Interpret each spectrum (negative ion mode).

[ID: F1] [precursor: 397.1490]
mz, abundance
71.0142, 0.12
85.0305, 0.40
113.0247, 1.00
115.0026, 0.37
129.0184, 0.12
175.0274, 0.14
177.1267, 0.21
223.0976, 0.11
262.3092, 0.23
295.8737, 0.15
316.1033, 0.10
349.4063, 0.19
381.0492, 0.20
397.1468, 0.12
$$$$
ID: Ion C19H25O9-, likely [M-H]- of C19H26O9; structure open. A better scan would help confirm this. Eluted at 233 s. Collision energy 15.
Fragment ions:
71.0142 C3H3O2-
85.0305 C4H5O2-
113.0247 C5H5O3-
115.0026 C4H3O4-
129.0184 C5H5O4-
223.0976 C12H15O4- (loss of C7H10O5)
397.1468 precursor

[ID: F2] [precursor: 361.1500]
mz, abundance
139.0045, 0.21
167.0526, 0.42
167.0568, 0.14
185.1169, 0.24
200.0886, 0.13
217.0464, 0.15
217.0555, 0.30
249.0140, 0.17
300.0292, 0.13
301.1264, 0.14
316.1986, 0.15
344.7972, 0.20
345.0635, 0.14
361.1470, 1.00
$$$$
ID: Ion formula probably C16H25O9-. A better scan would help confirm this. Eluted at 230 s. Collision energy 15.

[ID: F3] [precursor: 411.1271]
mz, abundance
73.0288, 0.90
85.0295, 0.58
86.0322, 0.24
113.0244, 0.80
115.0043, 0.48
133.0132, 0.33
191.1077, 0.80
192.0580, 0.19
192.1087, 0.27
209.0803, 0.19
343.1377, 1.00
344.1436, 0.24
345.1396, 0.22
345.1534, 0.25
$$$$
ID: Ion C19H23O10-, likely [M-H]- of C19H24O10; structure open. A better scan would help confirm this. Eluted at 261 s. Collision energy 15.
Fragment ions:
73.0288 C3H5O2-
85.0295 C4H5O2-
113.0244 C5H5O3-
115.0043 C4H3O4-
133.0132 C4H5O5-
191.1077 C12H15O2-
209.0803 C11H13O4-
Chance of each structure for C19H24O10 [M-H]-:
0.17 CC(Cc1ccc(C(C)C(=O)OC2OC(C(=O)O)C(O)C(O)C2O)cc1)C(=O)O
0.83 not listed

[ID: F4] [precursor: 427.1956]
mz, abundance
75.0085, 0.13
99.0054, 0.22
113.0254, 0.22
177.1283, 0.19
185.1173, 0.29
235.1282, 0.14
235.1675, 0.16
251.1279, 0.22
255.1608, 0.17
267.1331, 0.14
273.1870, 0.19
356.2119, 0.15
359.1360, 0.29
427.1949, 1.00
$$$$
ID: Ion formula probably C21H31O9-. A better scan would help confirm this. Eluted at 197 s. Collision energy 15.

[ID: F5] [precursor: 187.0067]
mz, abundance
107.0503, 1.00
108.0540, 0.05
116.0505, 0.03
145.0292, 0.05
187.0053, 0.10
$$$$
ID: Likely p-Cresol sulfate, Cc1ccc(OS(=O)(=O)O)cc1 (C7H8O4S, [M-H]-). Likely class: Organic sulfuric acids and derivatives. Eluted at 194 s. Collision energy 15.
Fragment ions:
107.0503 C7H7O- from *Oc1ccc(C)cc1
187.0053 precursor
Chance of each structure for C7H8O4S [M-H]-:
0.83 p-Cresol sulfate, Cc1ccc(OS(=O)(=O)O)cc1
0.17 not listed

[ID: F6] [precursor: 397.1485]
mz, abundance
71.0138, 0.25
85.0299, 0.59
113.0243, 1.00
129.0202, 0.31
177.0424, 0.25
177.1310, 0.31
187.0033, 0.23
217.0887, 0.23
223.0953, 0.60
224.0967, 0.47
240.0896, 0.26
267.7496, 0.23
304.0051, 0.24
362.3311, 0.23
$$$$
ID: The ion is C19H25O9-. A better scan would help confirm this. Some main peaks are unassigned, so the spectrum may be mixed. Eluted at 241 s. Collision energy 15.

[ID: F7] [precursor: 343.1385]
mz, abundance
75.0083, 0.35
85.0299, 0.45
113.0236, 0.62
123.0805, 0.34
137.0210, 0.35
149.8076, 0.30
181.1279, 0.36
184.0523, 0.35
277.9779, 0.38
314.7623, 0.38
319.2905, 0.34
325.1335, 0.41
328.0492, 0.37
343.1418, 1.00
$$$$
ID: Ion formula probably C16H23O8-. A better scan would help confirm this. Some main peaks are unassigned, so the spectrum may be mixed. Eluted at 201 s. Collision energy 15.

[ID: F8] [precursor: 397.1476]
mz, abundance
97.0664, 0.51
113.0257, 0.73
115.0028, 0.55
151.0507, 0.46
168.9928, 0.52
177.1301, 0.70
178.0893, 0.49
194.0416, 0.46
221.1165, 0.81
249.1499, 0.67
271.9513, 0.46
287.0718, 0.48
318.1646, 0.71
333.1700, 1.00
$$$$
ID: The ion is C19H25O9-. A better scan would help confirm this. Eluted at 267 s. Collision energy 15.

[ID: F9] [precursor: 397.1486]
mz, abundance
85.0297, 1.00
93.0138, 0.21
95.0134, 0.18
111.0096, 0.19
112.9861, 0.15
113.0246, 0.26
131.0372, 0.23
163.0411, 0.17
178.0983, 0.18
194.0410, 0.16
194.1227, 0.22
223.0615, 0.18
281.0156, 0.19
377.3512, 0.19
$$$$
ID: The ion is C19H25O9-. A better scan would help confirm this. Eluted at 251 s. Collision energy 15.

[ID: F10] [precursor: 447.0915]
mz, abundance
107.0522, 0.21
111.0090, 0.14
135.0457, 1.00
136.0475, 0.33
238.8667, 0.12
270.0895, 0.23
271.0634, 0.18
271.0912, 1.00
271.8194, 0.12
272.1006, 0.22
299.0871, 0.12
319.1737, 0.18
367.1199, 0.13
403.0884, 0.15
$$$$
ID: Ion formula probably C21H19O11-. A better scan would help confirm this. Eluted at 247 s. Collision energy 15.

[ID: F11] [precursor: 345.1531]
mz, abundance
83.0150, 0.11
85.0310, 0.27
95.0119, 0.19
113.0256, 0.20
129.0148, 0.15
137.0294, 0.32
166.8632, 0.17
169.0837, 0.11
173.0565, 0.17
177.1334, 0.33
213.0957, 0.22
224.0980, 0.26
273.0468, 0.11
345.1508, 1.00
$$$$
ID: The ion is C16H25O8-. A better scan would help confirm this. Eluted at 268 s. Collision energy 15.

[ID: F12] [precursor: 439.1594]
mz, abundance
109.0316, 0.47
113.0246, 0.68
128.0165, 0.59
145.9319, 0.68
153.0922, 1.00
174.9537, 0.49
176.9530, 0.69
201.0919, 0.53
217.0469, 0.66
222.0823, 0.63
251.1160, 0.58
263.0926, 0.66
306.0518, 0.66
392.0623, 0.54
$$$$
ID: Ion formula probably C21H27O10-. A better scan would help confirm this. Some main peaks are unassigned, so the spectrum may be mixed. Eluted at 210 s. Collision energy 15.

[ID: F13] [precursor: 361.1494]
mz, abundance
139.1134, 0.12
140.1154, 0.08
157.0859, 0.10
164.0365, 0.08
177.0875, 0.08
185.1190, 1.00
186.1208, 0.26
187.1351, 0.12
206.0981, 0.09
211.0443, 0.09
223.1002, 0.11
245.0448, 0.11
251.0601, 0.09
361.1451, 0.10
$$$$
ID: Ion formula probably C16H25O9-. Eluted at 205 s. Collision energy 15.
Fragment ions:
139.1134 C9H15O-
157.0859 C8H13O3-
185.1190 C10H17O3- (loss of C6H8O6)
187.1351 C10H19O3- (loss of C6H6O6)
211.0443 C6H11O8- (loss of C10H14O)
245.0448 C13H9O5- (loss of C3H16O4)

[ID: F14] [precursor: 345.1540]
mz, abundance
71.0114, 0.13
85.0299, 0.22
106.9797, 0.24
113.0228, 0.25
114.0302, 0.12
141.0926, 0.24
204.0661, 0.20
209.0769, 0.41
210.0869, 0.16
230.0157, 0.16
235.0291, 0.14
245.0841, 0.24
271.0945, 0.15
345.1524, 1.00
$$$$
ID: Ion formula probably C16H25O8-. A better scan would help confirm this. Some main peaks are unassigned, so the spectrum may be mixed. Eluted at 250 s. Collision energy 15.

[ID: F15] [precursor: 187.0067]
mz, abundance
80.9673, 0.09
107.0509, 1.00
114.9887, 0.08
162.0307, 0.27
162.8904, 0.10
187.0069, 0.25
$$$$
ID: Ion C7H7O4S-, likely [M-H]- of C7H8O4S; structure open. Eluted at 203 s. Collision energy 15.
Fragment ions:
107.0509 C7H7O- (loss of SO3)
187.0069 precursor
Chance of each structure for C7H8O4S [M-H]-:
0.26 p-Cresol sulfate, Cc1ccc(OS(=O)(=O)O)cc1
0.13 o-cresol sulfate, Cc1ccccc1OS(=O)(=O)O
0.04 4-methyl-5-oxocyclohexa-1,3-diene-1-sulfonic acid, CC1=CC=C(S(=O)(=O)O)CC1=O
0.57 not listed

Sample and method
Mass spectrometer: Waters SYNAPT G2-S
